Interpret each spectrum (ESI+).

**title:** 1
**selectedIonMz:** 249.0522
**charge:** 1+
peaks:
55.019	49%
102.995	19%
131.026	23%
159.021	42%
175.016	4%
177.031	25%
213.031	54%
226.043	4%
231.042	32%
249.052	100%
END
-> Best ion formula, uncertain: C9H14O6P+. Confidence 0.79. Retention time: 4 s.
Ranked candidates for C9H15O7P [M+H-H2O]+: 3-[bis(2-carboxyethyl)phosphoryl]propanoic acid, O=C(O)CCP(=O)(CCC(=O)O)CCC(=O)O (30%); none of these (70%)
Peaks: 249.052 = C9H14O6P+ (precursor); 231.042 = C9H12O5P+ (loss of H2O); 213.031 = C9H10O4P+ (loss of 2 H2O); 177.031 = C6H10O4P+ (loss of C3H4O2); 175.016 = C6H8O4P+ (loss of C3H6O2); 159.021 = C6H8O3P+ (loss of C3H6O3); 55.019 = C3H3O+

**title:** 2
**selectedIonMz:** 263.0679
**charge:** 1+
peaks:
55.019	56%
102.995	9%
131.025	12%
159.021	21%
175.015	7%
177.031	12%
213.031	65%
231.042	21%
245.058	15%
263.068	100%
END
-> Precursor loses H2O to 245.058, CH4O to 231.042, C5H8O4 to 131.025. No confident formula. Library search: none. Retention time: 5 s.

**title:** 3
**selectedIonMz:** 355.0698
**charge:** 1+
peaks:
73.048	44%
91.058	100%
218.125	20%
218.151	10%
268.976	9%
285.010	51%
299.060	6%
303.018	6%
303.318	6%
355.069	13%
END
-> Likely siloxane background ion. Confidence 0.95. Retention time: 7 s.

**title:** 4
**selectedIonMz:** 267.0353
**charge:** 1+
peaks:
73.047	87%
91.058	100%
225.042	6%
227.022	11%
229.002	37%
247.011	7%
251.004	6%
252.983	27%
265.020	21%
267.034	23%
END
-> Likely siloxane background ion. This scan alone may not settle the call. Confidence 0.93. Retention time: 9 s.

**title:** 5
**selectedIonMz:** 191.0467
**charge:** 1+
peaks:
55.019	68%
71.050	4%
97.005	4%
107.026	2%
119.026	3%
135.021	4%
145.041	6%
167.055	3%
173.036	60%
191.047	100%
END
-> Best ion formula, uncertain: C7H12O4P+. Confidence 0.61. Retention time: 9 s.
Peaks: 191.047 = C7H12O4P+ (precursor); 173.036 = C7H10O3P+ (loss of H2O); 135.021 = C4H8O3P+ (loss of C3H4O); 97.005 = CH6O3P+ (loss of C6H6O); 71.050 = C4H7O+; 55.019 = C3H3O+

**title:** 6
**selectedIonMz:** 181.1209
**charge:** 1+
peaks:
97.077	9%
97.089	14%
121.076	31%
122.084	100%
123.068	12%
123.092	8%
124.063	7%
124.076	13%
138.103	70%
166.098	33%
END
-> By mass alone: 166.098 C8H12N3O+, 138.103 C7H12N3+, 124.076 C7H10NO+, 123.092 C7H11N2+, 121.076 C7H9N2+. No confident formula. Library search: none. Retention time: 9 s.

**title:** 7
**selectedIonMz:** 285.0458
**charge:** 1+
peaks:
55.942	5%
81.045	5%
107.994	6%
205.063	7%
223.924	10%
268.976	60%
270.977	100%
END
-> Likely inorganic or metal-containing ion. Confidence 0.80. Retention time: 10 s.

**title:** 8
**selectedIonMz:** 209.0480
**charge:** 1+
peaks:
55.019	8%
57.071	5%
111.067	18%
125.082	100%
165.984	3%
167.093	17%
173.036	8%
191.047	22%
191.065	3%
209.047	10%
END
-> Likely inorganic or metal-containing ion. This scan alone may not settle the call. Confidence 0.78. Retention time: 11 s.

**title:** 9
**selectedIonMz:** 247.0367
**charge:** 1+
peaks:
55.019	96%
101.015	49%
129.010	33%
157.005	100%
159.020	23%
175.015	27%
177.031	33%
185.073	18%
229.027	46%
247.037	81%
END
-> Likely calcium adduct ion: CaC7H13NO6+. Confidence 0.60. Retention time: 11 s.

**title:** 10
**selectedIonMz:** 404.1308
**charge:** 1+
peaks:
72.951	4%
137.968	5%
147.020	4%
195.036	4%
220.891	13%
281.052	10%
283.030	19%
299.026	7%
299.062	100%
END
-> Likely siloxane background ion. Confidence 0.95. Retention time: 12 s.

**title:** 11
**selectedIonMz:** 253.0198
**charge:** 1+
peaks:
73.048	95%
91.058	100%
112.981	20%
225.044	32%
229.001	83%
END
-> Likely siloxane background ion. Confidence 0.95. Retention time: 12 s.

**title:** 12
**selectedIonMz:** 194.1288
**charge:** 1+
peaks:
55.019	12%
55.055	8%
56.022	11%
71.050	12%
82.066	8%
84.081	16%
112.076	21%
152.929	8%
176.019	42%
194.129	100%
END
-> Best ion formula, uncertain: C10H16N3O+. This spectrum alone may not be enough to confirm it. Confidence 0.83. Retention time: 12 s.
Ranked candidates for C10H15N3O [M+H]+: Sabcomeline, CON=C(C#N)C1CN2CCC1CC2 (13%); 3-[2-cyanoethyl(4-oxobutyl)amino]propanenitrile, N#CCCN(CCC#N)CCCC=O (3%); none of these (84%)
Peaks: 194.129 = C10H16N3O+ (precursor); 112.076 = C6H10NO+ (loss of C4H6N2); 84.081 = C5H10N+; 82.066 = C5H8N+; 71.050 = C4H7O+; 55.055 = C4H7+; 55.019 = C3H3O+

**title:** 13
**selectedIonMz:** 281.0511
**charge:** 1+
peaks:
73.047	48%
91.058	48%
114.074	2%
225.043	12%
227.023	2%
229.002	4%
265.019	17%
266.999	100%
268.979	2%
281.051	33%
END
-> Likely siloxane background ion. Confidence 0.95. Retention time: 14 s.

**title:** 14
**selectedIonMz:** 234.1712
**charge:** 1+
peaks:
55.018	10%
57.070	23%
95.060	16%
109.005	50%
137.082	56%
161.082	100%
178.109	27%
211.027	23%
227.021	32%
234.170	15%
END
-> Ion formula C12H20N5+; adduct and structure open. This scan alone may not settle the call. Confidence 0.93. Retention time: 17 s.
Peaks: 234.170 = C12H20N5+ (precursor); 178.109 = C8H12N5+ (loss of C4H8); 161.082 = C8H9N4+ (loss of C4H11N); 137.082 = C6H9N4+ (loss of C6H11N); 95.060 = C5H7N2+; 57.070 = C4H9+

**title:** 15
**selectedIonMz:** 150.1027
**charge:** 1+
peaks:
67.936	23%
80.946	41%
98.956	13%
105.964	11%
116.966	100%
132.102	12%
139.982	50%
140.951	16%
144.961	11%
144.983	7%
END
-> Ion formula C8H12N3+; adduct and structure open. This scan alone may not settle the call. Some main peaks are unassigned, so the spectrum may be mixed. Retention time: 18 s.

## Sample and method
Source given for the study: environmental samples
Mass spectrometer: Q Exactive HF
Preparation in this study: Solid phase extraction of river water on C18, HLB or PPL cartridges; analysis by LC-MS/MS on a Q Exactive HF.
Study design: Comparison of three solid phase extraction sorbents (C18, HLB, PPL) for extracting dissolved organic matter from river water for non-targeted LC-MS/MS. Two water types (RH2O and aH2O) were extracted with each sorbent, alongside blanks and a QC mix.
Run details: extract: HLB solid phase extraction; material: river water dissolved organic matter
Study: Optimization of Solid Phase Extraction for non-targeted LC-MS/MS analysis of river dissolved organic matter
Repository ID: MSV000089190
